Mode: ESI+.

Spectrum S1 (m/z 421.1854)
95.049; 0.13 [C6H7O+] | 109.065; 0.15 [C7H9O+] | 121.101; 0.12 [C9H13+] | 137.096; 0.11 [C9H13O+] | 145.102; 0.12 [C11H13+] | 161.096; 0.12 [C11H13O+] | 169.102; 0.11 [C13H13+] | 197.133; 0.12 [C15H17+] | 199.112; 0.11 [C14H15O+] | 223.113; 0.12 | 231.101; 0.12 [C14H15O3+ loss of C8H14O5] | 237.127; 0.15 [C17H17O+ loss of C5H12O7] | 255.139; 0.14 [C17H19O2+ loss of C5H10O6] | 283.133; 0.15 [C18H19O3+ loss of C4H10O5] | 283.168; 0.14 [C19H23O2+ loss of C3H6O6] | 297.148; 0.17 [C19H21O3+ loss of C3H8O5] | 301.144; 0.11 [C18H21O4+ loss of C4H8O4] | 311.128; 0.12 [C19H19O4+ loss of C3H10O4] | 315.159; 0.16 [C19H23O4+ loss of C3H6O4] | 325.143; 0.14 [C20H21O4+ loss of C2H8O4] | 329.140; 0.12 [C19H21O5+ loss of C3H8O3] | 329.175; 0.12 [C20H25O4+ loss of C2H4O4] | 343.153; 0.14 [C20H23O5+ loss of C2H6O3] | 343.191; 0.11 [C21H27O4+ loss of CH2O4] | 353.174; 0.12 | 357.169; 0.13 [C21H25O5+ loss of CH2O2 + H2O] | 403.172; 0.16 | 421.188; 1.00 [precursor]
What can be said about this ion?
Likely formula C22H28O8 ([M+H]+, ion C22H29O8+). Estimated probability 0.84. Retention time: 477 s.
Possible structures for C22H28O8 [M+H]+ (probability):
  COC(=O)C(CC=O)C1(C)CCC2C(=O)OC(c3ccoc3)CC2(C)C1C(=O)OC: 6%
  COC(=O)C1(C(=O)OC)CCCC2(C=O)C3CC4(O)OC(=O)C=C4C(C)C3CCC12: 4%
  none of these: 90%

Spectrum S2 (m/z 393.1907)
107.085; 0.51 [C8H11+] | 150.026; 0.50 | 157.101; 0.62 [C12H13+] | 171.117; 0.62 [C13H15+] | 173.096; 0.50 [C12H13O+] | 185.096; 0.50 [C13H13O+] | 199.112; 0.52 [C14H15O+ loss of C7H14O6] | 213.128; 0.72 [C15H17O+ loss of C6H12O6] | 227.107; 0.81 [C15H15O2+ loss of C6H14O5] | 237.127; 0.52 | 241.123; 0.66 [C16H17O2+ loss of C5H12O5] | 255.138; 1.00 [C17H19O2+ loss of C4H10O5] | 269.153; 0.63 [C18H21O2+ loss of C3H8O5] | 273.148; 0.59 [C17H21O3+ loss of C4H8O4] | 283.134; 0.57 | 283.169; 0.54 [C19H23O2+ loss of C2H6O5] | 287.126; 0.56 | 287.163; 0.51 | 297.149; 0.90 [C19H21O3+ loss of C2H8O4] | 301.143; 0.79 [C18H21O4+ loss of C3H8O3] | 315.159; 0.99 [C19H23O4+ loss of C2H6O3] | 319.154; 0.60 [C18H23O5+ loss of C3H6O2] | 329.173; 0.53 | 333.170; 0.63 [C19H25O5+ loss of C2H4O2] | 343.153; 0.69 [C20H23O5+ loss of CH6O2] | 347.186; 0.65 [C20H27O5+ loss of CH2O2] | 361.166; 0.81 | 375.179; 0.63 [C21H27O6+ loss of H2O]
Identity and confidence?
Likely formula C21H28O7 ([M+H]+, ion C21H29O7+). Estimated probability 0.84. Retention time: 478 s.

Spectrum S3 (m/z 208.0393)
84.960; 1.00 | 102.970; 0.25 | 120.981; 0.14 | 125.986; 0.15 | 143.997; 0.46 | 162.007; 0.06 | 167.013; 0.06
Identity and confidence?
Probably not a sample metabolite as such: calcium adduct ion, CaC7H10N3O2+. Estimated probability 0.80. Retention time: 472 s.

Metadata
Source given for the study: environmental samples
Instrument: Q Exactive
Material: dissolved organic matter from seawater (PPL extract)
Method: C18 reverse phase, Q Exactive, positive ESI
Extract: solid phase extraction (PPL), methanol
Title: Lab ETNP 2017 and 2018
